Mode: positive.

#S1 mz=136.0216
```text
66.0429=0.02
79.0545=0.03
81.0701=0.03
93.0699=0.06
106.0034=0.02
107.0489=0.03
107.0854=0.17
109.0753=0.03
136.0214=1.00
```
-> Tentative composition C7H6NS+. Observed at 3.3 min.

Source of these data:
Source: Homo sapiens
Mass spectrometer: Q Exactive
Study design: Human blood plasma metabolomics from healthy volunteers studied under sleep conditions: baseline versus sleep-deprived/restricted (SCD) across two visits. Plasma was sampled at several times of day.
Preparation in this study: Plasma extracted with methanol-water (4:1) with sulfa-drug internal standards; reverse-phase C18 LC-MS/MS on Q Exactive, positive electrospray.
Clinical group: sleep deprivation
Material: blood plasma
Extract: methanol-water (4:1)
Time: Visit1
Method: C18 positive mode Q Exactive
Sampling clock time: 5:20
Dataset: ONR Primary - Human-Plasma
